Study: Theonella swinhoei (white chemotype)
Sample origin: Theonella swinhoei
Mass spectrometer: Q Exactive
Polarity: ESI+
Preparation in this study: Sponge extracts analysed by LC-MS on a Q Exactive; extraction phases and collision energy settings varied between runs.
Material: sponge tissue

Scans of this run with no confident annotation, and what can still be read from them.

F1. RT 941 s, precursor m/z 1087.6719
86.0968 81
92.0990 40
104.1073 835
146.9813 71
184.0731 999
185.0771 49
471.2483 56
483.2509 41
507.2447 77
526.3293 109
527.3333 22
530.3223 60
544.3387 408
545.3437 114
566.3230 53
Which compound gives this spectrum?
Fragments with one fitting formula: 104.1073 C5H14NO+, 86.0968 C5H12N+.

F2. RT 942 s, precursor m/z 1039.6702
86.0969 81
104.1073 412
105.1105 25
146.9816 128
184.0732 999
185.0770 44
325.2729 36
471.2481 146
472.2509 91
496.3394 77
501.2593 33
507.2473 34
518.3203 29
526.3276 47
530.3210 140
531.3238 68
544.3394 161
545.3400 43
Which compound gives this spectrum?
Fragments with one fitting formula: 104.1073 C5H14NO+, 86.0969 C5H12N+.

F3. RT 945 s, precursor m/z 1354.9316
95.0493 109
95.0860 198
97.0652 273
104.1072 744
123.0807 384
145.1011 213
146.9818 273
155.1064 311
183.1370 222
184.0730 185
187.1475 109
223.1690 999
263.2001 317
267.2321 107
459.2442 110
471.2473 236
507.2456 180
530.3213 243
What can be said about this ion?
Fragments with one fitting formula: 145.1011 C11H13+, 123.0807 C8H11O+, 104.1072 C5H14NO+, 97.0652 C6H9O+, 95.0860 C7H11+, 95.0493 C6H7O+.

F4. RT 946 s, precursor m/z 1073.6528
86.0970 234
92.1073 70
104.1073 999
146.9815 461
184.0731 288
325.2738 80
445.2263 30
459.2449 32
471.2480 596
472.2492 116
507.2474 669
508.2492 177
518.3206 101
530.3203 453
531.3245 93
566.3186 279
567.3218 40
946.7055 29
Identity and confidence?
Fragments with one fitting formula: 104.1073 C5H14NO+, 86.0970 C5H12N+.

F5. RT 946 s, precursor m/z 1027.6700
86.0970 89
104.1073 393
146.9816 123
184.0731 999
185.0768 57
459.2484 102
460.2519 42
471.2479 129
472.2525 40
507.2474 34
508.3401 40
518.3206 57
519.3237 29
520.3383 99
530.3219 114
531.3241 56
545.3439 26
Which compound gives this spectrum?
Fragments with one fitting formula: 104.1073 C5H14NO+, 86.0970 C5H12N+.

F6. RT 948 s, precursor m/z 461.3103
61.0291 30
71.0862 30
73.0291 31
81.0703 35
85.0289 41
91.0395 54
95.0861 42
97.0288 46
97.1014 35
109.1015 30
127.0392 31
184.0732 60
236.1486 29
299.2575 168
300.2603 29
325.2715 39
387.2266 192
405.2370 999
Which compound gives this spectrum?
Fragments with one fitting formula: 91.0395 C3H7O3+.

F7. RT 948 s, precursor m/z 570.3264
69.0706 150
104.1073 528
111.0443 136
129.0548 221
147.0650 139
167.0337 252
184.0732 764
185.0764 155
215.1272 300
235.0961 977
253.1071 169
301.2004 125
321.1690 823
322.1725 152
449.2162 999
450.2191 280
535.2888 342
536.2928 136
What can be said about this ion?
Fragments with one fitting formula: 129.0548 C6H9O3+, 111.0443 C6H7O2+, 104.1073 C5H14NO+, 69.0706 C5H9+.

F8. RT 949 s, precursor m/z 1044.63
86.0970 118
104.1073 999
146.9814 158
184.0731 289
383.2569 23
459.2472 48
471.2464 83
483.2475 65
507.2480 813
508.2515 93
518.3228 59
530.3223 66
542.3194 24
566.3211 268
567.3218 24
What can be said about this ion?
Fragments with one fitting formula: 104.1073 C5H14NO+, 86.0970 C5H12N+.

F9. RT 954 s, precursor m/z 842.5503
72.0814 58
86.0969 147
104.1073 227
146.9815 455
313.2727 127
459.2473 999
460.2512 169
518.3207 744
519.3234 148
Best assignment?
Fragments with one fitting formula: 104.1073 C5H14NO+, 86.0969 C5H12N+, 72.0814 C4H10N+.

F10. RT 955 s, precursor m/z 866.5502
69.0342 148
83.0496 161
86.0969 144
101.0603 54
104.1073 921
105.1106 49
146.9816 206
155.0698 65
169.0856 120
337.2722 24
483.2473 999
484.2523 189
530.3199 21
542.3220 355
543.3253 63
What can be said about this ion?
Fragments with one fitting formula: 104.1073 C5H14NO+, 101.0603 C5H9O2+, 86.0969 C5H12N+, 83.0496 C5H7O+, 69.0342 C4H5O+.

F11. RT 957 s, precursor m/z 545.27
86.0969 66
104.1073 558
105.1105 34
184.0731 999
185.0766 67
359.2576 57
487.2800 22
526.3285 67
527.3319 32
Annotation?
Fragments with one fitting formula: 104.1073 C5H14NO+, 86.0969 C5H12N+.

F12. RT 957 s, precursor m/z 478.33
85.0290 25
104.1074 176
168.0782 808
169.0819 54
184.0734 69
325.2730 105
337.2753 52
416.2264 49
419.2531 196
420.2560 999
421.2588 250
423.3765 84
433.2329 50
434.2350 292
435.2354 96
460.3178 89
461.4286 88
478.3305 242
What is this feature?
Fragments with one fitting formula: 104.1074 C5H14NO+.

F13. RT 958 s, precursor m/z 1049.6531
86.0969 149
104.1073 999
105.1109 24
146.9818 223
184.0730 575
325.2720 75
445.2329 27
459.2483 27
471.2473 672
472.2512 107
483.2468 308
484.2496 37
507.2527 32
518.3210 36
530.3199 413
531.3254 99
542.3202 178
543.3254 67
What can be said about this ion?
Fragments with one fitting formula: 104.1073 C5H14NO+, 86.0969 C5H12N+.

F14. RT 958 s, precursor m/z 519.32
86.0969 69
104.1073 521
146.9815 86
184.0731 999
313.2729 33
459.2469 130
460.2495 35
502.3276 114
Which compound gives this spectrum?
Fragments with one fitting formula: 104.1073 C5H14NO+, 86.0969 C5H12N+.

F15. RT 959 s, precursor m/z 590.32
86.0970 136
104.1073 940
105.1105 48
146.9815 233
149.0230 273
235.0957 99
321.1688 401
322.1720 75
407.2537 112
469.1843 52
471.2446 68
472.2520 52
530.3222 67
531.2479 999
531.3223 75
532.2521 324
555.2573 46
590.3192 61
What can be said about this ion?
Fragments with one fitting formula: 104.1073 C5H14NO+, 86.0970 C5H12N+.
